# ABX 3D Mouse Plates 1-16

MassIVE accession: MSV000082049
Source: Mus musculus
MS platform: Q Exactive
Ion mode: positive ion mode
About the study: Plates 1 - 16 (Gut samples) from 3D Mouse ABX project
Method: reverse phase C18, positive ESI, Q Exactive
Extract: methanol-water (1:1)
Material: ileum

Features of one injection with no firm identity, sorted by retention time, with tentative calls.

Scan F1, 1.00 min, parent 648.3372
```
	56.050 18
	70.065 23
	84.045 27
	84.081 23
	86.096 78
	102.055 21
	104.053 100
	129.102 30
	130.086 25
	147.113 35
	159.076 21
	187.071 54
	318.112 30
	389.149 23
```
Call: Ion formula probably C27H50N7O9S+. Estimated probability 0.65.
Peak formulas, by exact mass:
  56.050: C3H6N+
  70.065: C4H8N+
  84.045: C4H6NO+
  84.081: C5H10N+
  86.096: C5H12N+
  102.055: C4H8NO2+
  104.053: C4H10NS+
  130.086: C6H12NO2+
  147.113: C6H15N2O2+
  159.076: C6H11N2O3+
  187.071: C7H11N2O4+
  389.149: C15H25N4O6S+

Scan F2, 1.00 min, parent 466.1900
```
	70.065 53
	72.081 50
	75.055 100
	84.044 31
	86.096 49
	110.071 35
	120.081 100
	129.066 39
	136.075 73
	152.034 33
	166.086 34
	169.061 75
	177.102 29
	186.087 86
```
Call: Ion formula probably C20H28N5O8+. A better scan would help confirm this. Estimated probability 0.65.
Ranked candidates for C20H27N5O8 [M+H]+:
  CC(NC(=O)C(Cc1ccccc1)NC(=O)CN)C(=O)NCC(=O)NC(CC(=O)O)C(=O)O (0.38)
  none of these (0.62)
Peak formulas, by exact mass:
  70.065: C4H8N+
  72.081: C4H10N+
  75.055: C2H7N2O+
  84.044: C4H6NO+
  86.096: C5H12N+
  110.071: C5H8N3+
  120.081: C8H10N+
  129.066: C5H9N2O2+
  136.075: C8H10NO+
  152.034: C7H6NO3+
  166.086: C9H12NO2+
  169.061: C7H9N2O3+
  177.102: C10H13N2O+
  186.087: C7H12N3O3+

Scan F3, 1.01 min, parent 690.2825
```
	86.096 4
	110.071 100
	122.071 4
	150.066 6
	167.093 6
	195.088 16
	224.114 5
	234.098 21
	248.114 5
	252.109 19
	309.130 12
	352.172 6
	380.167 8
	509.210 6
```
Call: Ion formula probably C29H40N9O11+. Estimated probability 0.54.
Peak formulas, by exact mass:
  86.096: C5H12N+
  110.071: C5H8N3+
  122.071: C6H8N3+
  150.066: C7H8N3O+
  167.093: C7H11N4O+
  195.088: C8H11N4O2+
  224.114: C9H14N5O2+
  234.098: C10H12N5O2+
  248.114: C11H14N5O2+
  252.109: C10H14N5O3+

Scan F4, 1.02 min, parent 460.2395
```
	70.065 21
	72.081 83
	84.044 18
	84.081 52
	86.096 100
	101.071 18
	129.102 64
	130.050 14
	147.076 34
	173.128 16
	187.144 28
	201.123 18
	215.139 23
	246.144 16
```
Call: Ion C19H34N5O8+, likely [M+H]+ of C19H33N5O8; structure open. Estimated probability 0.83.
Peak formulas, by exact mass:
  70.065: C4H8N+
  72.081: C4H10N+
  84.044: C4H6NO+
  84.081: C5H10N+
  86.096: C5H12N+
  101.071: C4H9N2O+
  130.050: C5H8NO3+
  147.076: C5H11N2O3+
  173.128: C8H17N2O2+
  187.144: C9H19N2O2+
  201.123: C9H17N2O3+
  215.139: C10H19N2O3+
  246.144: C10H20N3O4+

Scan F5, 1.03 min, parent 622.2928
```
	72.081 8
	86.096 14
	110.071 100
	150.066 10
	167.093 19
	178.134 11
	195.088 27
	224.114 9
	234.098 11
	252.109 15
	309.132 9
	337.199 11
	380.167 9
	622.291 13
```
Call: Small ions: 110.071 C5H8N3+, 86.096 C5H12N+, 72.081 C4H10N+. Often a marker: 110.071 (histidine immonium); isomers are possible.

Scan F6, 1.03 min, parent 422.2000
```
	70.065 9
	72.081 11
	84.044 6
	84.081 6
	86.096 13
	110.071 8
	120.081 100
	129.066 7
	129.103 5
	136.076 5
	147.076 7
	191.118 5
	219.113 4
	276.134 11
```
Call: Small ions: 147.076 C5H11N2O3+, 136.076 C8H10NO+, 129.066 C5H9N2O2+, 120.081 C8H10N+, 110.071 C5H8N3+, 86.096 C5H12N+, 84.081 C5H10N+, 84.044 C4H6NO+, 72.081 C4H10N+, 70.065 C4H8N+. Often a marker: 120.081 (phenylalanine immonium); isomers are possible.

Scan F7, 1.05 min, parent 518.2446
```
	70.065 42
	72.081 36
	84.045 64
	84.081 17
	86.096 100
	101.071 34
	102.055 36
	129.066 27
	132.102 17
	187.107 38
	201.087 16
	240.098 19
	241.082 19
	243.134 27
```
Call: Ion C21H36N5O10+, likely [M+H]+ of C21H35N5O10; structure open. Estimated probability 0.73.
Peak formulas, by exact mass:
  70.065: C4H8N+
  72.081: C4H10N+
  84.045: C4H6NO+
  84.081: C5H10N+
  86.096: C5H12N+
  101.071: C4H9N2O+
  102.055: C4H8NO2+
  129.066: C5H9N2O2+
  132.102: C6H14NO2+
  187.107: C8H15N2O3+
  201.087: C8H13N2O4+
  240.098: C10H14N3O4+
  241.082: C10H13N2O5+
  243.134: C11H19N2O4+

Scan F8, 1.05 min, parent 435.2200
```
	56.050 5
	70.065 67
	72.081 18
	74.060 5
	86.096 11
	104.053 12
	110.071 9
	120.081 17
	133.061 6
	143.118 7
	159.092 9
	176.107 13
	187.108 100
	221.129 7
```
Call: Ion formula probably C19H32N4NaO6+. Another ion of the same compound would help confirm this. Estimated probability 0.58.
Peak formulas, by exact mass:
  56.050: C3H6N+
  70.065: C4H8N+
  72.081: C4H10N+
  74.060: C3H8NO+
  86.096: C5H12N+
  110.071: C5H8N3+
  120.081: C8H10N+
  133.061: C4H9N2O3+
  143.118: C7H15N2O+
  159.092: C10H11N2+
  176.107: C11H14NO+
  187.108: C8H15N2O3+
  221.129: C12H17N2O2+

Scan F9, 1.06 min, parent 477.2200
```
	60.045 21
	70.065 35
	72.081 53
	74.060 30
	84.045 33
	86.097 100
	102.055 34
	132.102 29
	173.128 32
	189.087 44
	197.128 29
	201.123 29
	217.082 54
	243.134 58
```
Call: [M+Na]+ of C23H30N6O4; a weak lead is CCC(C)C(N)C(=O)NC(Cc1c[nH]c2ccccc12)C(=O)NC(Cc1cnc[nH]1)C(=O)O or something close to it. Another ion of the same compound would help confirm this. Estimated probability 0.50.
Peak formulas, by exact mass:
  60.045: C2H6NO+
  70.065: C4H8N+
  72.081: C4H10N+
  74.060: C3H8NO+
  84.045: C4H6NO+
  86.097: C5H12N+
  102.055: C4H8NO2+
  132.102: C6H14NO2+
  173.128: C8H17N2O2+
  197.128: C10H17N2O2+
  201.123: C9H17N2O3+
  217.082: C9H12N3NaO2+•

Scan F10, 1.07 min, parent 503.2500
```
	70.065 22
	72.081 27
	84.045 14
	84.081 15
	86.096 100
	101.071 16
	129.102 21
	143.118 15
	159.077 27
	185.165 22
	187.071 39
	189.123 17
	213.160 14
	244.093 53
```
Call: Small ions: 159.077 C6H11N2O3+, 143.118 C7H15N2O+, 101.071 C4H9N2O+, 86.096 C5H12N+, 84.081 C5H10N+, 84.045 C4H6NO+, 72.081 C4H10N+, 70.065 C4H8N+. Often a marker: 86.096 (leucine or isoleucine immonium), 84.081 (lysine or pipecolate immonium), 70.065 (proline immonium); isomers are possible. Tentative formulas, best first: C25H35N4O7+ (100% of fragment height).

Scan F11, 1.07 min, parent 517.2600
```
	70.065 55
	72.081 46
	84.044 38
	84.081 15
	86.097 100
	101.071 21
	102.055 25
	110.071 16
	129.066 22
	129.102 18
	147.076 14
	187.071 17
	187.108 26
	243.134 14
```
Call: Small ions: 147.076 C5H11N2O3+, 129.066 C5H9N2O2+, 110.071 C5H8N3+, 102.055 C4H8NO2+, 101.071 C4H9N2O+, 86.097 C5H12N+, 84.081 C5H10N+, 84.044 C4H6NO+, 72.081 C4H10N+, 70.065 C4H8N+. Often a marker: 110.071 (histidine immonium), 86.097 (leucine or isoleucine immonium), 84.081 (lysine or pipecolate immonium); isomers are possible.

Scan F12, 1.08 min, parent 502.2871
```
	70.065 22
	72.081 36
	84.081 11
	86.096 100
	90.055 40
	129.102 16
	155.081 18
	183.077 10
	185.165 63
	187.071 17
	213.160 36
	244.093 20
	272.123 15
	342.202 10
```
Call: Ion formula probably C22H40N5O8+. Another ion of the same compound would help confirm this. Estimated probability 0.63.
Peak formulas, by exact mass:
  70.065: C4H8N+
  72.081: C4H10N+
  84.081: C5H10N+
  86.096: C5H12N+
  90.055: C3H8NO2+
  155.081: C7H11N2O2+
  183.077: C8H11N2O3+
  185.165: C10H21N2O+
  187.071: C7H11N2O4+
  213.160: C11H21N2O2+
  244.093: C9H14N3O5+
  272.123: C11H18N3O5+
  342.202: C16H28N3O5+ loss of C6H12N2O3

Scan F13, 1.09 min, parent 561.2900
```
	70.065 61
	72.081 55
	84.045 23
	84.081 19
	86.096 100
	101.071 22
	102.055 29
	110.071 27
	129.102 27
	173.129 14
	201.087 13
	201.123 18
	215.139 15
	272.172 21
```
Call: Small ions: 110.071 C5H8N3+, 102.055 C4H8NO2+, 101.071 C4H9N2O+, 86.096 C5H12N+, 84.081 C5H10N+, 84.045 C4H6NO+, 72.081 C4H10N+, 70.065 C4H8N+. Often a marker: 110.071 (histidine immonium), 86.096 (leucine or isoleucine immonium), 84.081 (lysine or pipecolate immonium); isomers are possible.

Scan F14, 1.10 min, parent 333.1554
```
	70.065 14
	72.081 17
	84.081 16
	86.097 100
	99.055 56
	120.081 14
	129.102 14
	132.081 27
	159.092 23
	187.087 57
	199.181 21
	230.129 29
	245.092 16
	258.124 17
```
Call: Likely CC(N)C(=O)NC(Cc1c[nH]c2ccccc12)C(=O)NCC(=O)O or a close isomer (C16H20N4O4, [M+H]+). Likely class: Polypeptides. Estimated probability 0.74.
Ranked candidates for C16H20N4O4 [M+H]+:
  CC(N)C(=O)NC(Cc1c[nH]c2ccccc12)C(=O)NCC(=O)O (0.74)
  none of these (0.26)
Peak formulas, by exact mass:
  70.065: C4H8N+
  72.081: C4H10N+
  84.081: C5H10N+
  86.097: C5H12N+
  99.055: C4H7N2O+
  120.081: C8H10N+
  132.081: C9H10N+
  159.092: C10H11N2+ loss of C6H10N2O4
  187.087: C11H11N2O+ loss of C5H10N2O3
  230.129: C13H16N3O+ loss of C3H5NO3
  245.092: C13H13N2O3+ loss of C3H8N2O
  258.124: C14H16N3O2+ loss of C2H5NO2

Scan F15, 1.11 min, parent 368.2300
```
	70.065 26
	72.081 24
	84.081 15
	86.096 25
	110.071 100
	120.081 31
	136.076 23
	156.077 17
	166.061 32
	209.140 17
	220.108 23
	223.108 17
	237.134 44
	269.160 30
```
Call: Ion C17H30N5O4+, likely [M+H]+ of C17H29N5O4; structure open. Likely class: Polypeptides. Estimated probability 0.95.
Ranked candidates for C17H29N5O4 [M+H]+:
  CCC(C)C(NC(=O)C(Cc1cnc[nH]1)NC(=O)C(N)C(C)C)C(=O)O (0.14)
  CC(C)CC(NC(=O)C(Cc1cnc[nH]1)NC(=O)C(N)C(C)C)C(=O)O (0.07)
  none of these (0.79)
Peak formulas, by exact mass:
  70.065: C4H8N+
  72.081: C4H10N+
  84.081: C5H10N+
  86.096: C5H12N+
  110.071: C5H8N3+
  120.081: C8H10N+
  136.076: C8H10NO+
  156.077: C6H10N3O2+
  166.061: C7H8N3O2+
  209.140: C10H17N4O+ loss of C7H13NO3
  220.108: C11H14N3O2+ loss of C6H16N2O2
  223.108: C11H15N2O3+ loss of C6H15N3O
  237.134: C11H17N4O2+ loss of C6H13NO2
  269.160: C12H21N4O3+ loss of C5H9NO

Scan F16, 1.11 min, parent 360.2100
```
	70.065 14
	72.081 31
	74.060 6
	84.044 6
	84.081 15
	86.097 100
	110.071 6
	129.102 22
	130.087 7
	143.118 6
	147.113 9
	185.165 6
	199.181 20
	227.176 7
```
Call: Small ions: 147.113 C6H15N2O2+, 143.118 C7H15N2O+, 130.087 C6H12NO2+, 110.071 C5H8N3+, 86.097 C5H12N+, 84.081 C5H10N+, 84.044 C4H6NO+, 74.060 C3H8NO+, 72.081 C4H10N+, 70.065 C4H8N+. Often a marker: 86.097 (leucine or isoleucine immonium); isomers are possible.

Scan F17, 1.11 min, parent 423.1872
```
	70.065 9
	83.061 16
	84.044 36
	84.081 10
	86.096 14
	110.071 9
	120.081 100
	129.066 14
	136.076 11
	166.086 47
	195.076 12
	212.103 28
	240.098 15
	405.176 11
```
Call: Ion C19H27N4O7+, likely [M+H]+ of C19H26N4O7; structure open. Estimated probability 0.99.
Ranked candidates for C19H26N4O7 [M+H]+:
  Gln-Glu-Phe, NC(=O)CCC(N)C(=O)NC(CCC(=O)O)C(=O)NC(Cc1ccccc1)C(=O)O (0.27)
  Glu-Gln-Phe, NC(=O)CCC(NC(=O)C(N)CCC(=O)O)C(=O)NC(Cc1ccccc1)C(=O)O (0.10)
  none of these (0.63)
Peak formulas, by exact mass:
  70.065: C4H8N+
  83.061: C4H7N2+
  84.044: C4H6NO+
  84.081: C5H10N+
  86.096: C5H12N+
  110.071: C5H8N3+
  120.081: C8H10N+
  129.066: C5H9N2O2+
  136.076: C8H10NO+
  166.086: C9H12NO2+
  195.076: C9H11N2O3+
  212.103: C9H14N3O3+
  240.098: C10H14N3O4+ loss of C9H13NO3
  405.176: C19H25N4O6+ loss of H2O

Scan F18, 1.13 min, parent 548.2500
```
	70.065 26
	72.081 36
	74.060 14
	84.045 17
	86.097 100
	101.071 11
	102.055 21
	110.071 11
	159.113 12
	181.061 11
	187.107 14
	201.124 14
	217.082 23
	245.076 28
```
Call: Small ions: 159.113 C7H15N2O2+, 110.071 C5H8N3+, 102.055 C4H8NO2+, 101.071 C4H9N2O+, 86.097 C5H12N+, 84.045 C4H6NO+, 74.060 C3H8NO+, 72.081 C4H10N+, 70.065 C4H8N+. Often a marker: 86.097 (leucine or isoleucine immonium), 84.045 (glutamate or glutamine fragment), 70.065 (proline immonium); isomers are possible.

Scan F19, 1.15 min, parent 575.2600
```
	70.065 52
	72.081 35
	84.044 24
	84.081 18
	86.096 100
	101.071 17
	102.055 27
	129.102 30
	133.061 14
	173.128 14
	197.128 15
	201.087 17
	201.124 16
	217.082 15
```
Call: Small ions: 173.128 C8H17N2O2+, 102.055 C4H8NO2+, 101.071 C4H9N2O+, 86.096 C5H12N+, 84.081 C5H10N+, 84.044 C4H6NO+, 72.081 C4H10N+, 70.065 C4H8N+. Often a marker: 86.096 (leucine or isoleucine immonium), 84.081 (lysine or pipecolate immonium), 84.044 (glutamate or glutamine fragment); isomers are possible. Tentative formulas, best first: C29H39N2O10+ (92% of fragment height).

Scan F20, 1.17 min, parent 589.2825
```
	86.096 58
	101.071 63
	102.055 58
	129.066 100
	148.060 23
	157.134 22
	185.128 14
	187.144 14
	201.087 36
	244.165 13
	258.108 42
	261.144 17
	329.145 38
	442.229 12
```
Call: Ion C24H41N6O11+, likely [M+H]+ of C24H40N6O11; structure open. Likely class: Carboxylic acids and derivatives. Estimated probability 0.89.
Peak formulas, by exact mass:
  86.096: C5H12N+
  101.071: C4H9N2O+
  102.055: C4H8NO2+
  129.066: C5H9N2O2+
  148.060: C5H10NO4+
  157.134: C8H17N2O+
  185.128: C9H17N2O2+
  187.144: C9H19N2O2+
  201.087: C8H13N2O4+
  244.165: C11H22N3O3+
  258.108: C10H16N3O5+
  261.144: C11H21N2O5+

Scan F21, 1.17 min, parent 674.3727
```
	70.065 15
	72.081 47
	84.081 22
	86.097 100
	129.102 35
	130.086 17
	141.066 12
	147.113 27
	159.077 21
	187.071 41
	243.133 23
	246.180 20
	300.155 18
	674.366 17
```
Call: Small ions: 159.077 C6H11N2O3+, 147.113 C6H15N2O2+, 141.066 C6H9N2O2+, 130.086 C6H12NO2+, 86.097 C5H12N+, 84.081 C5H10N+, 72.081 C4H10N+, 70.065 C4H8N+. Often a marker: 86.097 (leucine or isoleucine immonium), 84.081 (lysine or pipecolate immonium); isomers are possible.

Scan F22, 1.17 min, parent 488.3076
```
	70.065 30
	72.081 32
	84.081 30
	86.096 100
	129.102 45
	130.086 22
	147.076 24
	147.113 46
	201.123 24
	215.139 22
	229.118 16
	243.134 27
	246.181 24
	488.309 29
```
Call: Ion C22H42N5O7+, likely [M+H]+ of C22H41N5O7; structure open. Likely class: Polypeptides. Estimated probability 0.87.
Ranked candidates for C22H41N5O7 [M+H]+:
  CC(C)CC(NC(=O)C(N)CCC(=O)O)C(=O)NC(C(=O)NC(CCCCN)C(=O)O)C(C)C (in silico) (0.05)
  CCC(C)C(NC(=O)C(N)CCC(=O)O)C(=O)NC(C(=O)NC(CCCCN)C(=O)O)C(C)C (in silico) (0.03)
  CC(C)CC(N)C(=O)NC(CCC(=O)O)C(=O)NC(C(=O)NC(CCCCN)C(=O)O)C(C)C (in silico) (0.03)
  none of these (0.89)
Peak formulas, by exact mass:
  70.065: C4H8N+
  72.081: C4H10N+
  84.081: C5H10N+
  86.096: C5H12N+
  130.086: C6H12NO2+
  147.076: C5H11N2O3+
  147.113: C6H15N2O2+
  201.123: C9H17N2O3+
  215.139: C10H19N2O3+
  229.118: C10H17N2O4+
  243.134: C11H19N2O4+
  246.181: C11H24N3O3+
  488.309: C22H42N5O7+ precursor

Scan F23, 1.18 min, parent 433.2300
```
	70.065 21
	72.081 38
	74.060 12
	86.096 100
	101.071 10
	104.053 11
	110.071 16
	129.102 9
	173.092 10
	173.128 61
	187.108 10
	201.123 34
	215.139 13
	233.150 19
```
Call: Ion C18H33N4O8+, likely [M+H]+ of C18H32N4O8; structure open. Estimated probability 0.87.
Peak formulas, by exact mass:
  70.065: C4H8N+
  72.081: C4H10N+
  74.060: C3H8NO+
  86.096: C5H12N+
  101.071: C4H9N2O+
  110.071: C5H8N3+
  173.092: C7H13N2O3+
  173.128: C8H17N2O2+
  187.108: C8H15N2O3+
  201.123: C9H17N2O3+
  215.139: C10H19N2O3+
  233.150: C10H21N2O4+

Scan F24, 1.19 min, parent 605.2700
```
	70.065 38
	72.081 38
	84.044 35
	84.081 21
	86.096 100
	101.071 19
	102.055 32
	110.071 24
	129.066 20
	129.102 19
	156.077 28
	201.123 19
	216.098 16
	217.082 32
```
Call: Small ions: 156.077 C6H10N3O2+, 129.066 C5H9N2O2+, 110.071 C5H8N3+, 102.055 C4H8NO2+, 101.071 C4H9N2O+, 86.096 C5H12N+, 84.081 C5H10N+, 84.044 C4H6NO+, 72.081 C4H10N+, 70.065 C4H8N+. Often a marker: 110.071 (histidine immonium), 86.096 (leucine or isoleucine immonium), 84.081 (lysine or pipecolate immonium); isomers are possible.

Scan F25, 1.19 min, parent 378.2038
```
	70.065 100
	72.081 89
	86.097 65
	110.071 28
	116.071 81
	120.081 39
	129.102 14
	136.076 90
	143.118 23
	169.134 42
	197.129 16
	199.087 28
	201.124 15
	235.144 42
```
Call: [M+H]+ of C19H27N3O5; a weak lead is Val-Tyr-Pro, CC(C)C(N)C(=O)NC(Cc1ccc(O)cc1)C(=O)N1CCCC1C(=O)O or something close to it. Likely class: Carboxylic acids and derivatives. Estimated probability 0.52.
Ranked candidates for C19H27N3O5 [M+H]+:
  Val-Tyr-Pro, CC(C)C(N)C(=O)NC(Cc1ccc(O)cc1)C(=O)N1CCCC1C(=O)O (0.25)
  Tyr-Val-Pro, CC(C)C(NC(=O)C(N)Cc1ccc(O)cc1)C(=O)N1CCCC1C(=O)O (0.21)
  none of these (0.54)
Peak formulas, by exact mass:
  70.065: C4H8N+
  72.081: C4H10N+
  86.097: C5H12N+
  110.071: C5H8N3+
  116.071: C5H10NO2+
  120.081: C8H10N+
  136.076: C8H10NO+
  143.118: C7H15N2O+
  169.134: C9H17N2O+
  197.129: C10H17N2O2+ loss of C9H11NO3
  199.087: C12H11N2O+ loss of C7H17NO4
  201.124: C9H17N2O3+ loss of C10H11NO2
  235.144: C13H19N2O2+ loss of C6H9NO3

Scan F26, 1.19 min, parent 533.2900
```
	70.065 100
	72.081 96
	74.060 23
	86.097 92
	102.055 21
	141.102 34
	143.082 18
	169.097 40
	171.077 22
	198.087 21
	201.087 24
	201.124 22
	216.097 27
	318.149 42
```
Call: Ion formula probably C22H41N6O9+. Another ion of the same compound would help confirm this. Estimated probability 0.51.
Peak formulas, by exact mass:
  70.065: C4H8N+
  72.081: C4H10N+
  74.060: C3H8NO+
  86.097: C5H12N+
  102.055: C4H8NO2+
  141.102: C7H13N2O+
  143.082: C6H11N2O2+
  169.097: C8H13N2O2+
  171.077: C7H11N2O3+
  198.087: C8H12N3O3+
  201.087: C8H13N2O4+
  201.124: C9H17N2O3+
  216.097: C8H14N3O4+

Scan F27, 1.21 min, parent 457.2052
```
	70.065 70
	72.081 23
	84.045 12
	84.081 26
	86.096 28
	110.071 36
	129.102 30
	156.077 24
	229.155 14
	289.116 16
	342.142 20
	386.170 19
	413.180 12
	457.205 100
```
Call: Ion C21H30N4NaO6+, likely [M+Na]+ of C21H30N4O6; structure open. Likely class: Polypeptides. Estimated probability 0.87.
Ranked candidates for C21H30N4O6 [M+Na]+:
  CC(NC(=O)C1CCCN1C(=O)C(NC(=O)C(N)Cc1ccccc1)C(C)O)C(=O)O (in silico) (0.08)
  CC(NC(=O)C1CCCN1C(=O)C(Cc1ccccc1)NC(=O)C(N)C(C)O)C(=O)O (in silico) (0.05)
  none of these (0.87)
Peak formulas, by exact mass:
  70.065: C4H8N+
  72.081: C4H10N+
  84.045: C4H6NO+
  84.081: C5H10N+
  86.096: C5H12N+
  110.071: C5H8N3+
  156.077: C6H10N3O2+
  229.155: C11H21N2O3+
  289.116: C13H18N2NaO4+ loss of C8H12N2O2
  342.142: C16H21N3NaO4+ loss of C5H9NO2
  457.205: C21H30N4NaO6+ precursor

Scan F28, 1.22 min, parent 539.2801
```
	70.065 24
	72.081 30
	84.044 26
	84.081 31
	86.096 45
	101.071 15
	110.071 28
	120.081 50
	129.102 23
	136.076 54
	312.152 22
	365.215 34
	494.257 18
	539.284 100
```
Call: Precursor loses CH3NO to 494.257. Small ions: 136.076 C8H10NO+, 120.081 C8H10N+, 110.071 C5H8N3+, 101.071 C4H9N2O+, 86.096 C5H12N+, 84.081 C5H10N+, 84.044 C4H6NO+, 72.081 C4H10N+, 70.065 C4H8N+. Often a marker: 136.076 (tyrosine immonium), 120.081 (phenylalanine immonium), 110.071 (histidine immonium); isomers are possible.

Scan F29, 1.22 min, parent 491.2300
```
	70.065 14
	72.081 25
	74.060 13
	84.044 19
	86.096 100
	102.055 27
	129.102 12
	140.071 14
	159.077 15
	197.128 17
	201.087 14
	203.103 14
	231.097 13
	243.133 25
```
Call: Small ions: 159.077 C6H11N2O3+, 140.071 C7H10NO2+, 102.055 C4H8NO2+, 86.096 C5H12N+, 84.044 C4H6NO+, 74.060 C3H8NO+, 72.081 C4H10N+, 70.065 C4H8N+. Often a marker: 86.096 (leucine or isoleucine immonium), 84.044 (glutamate or glutamine fragment); isomers are possible.
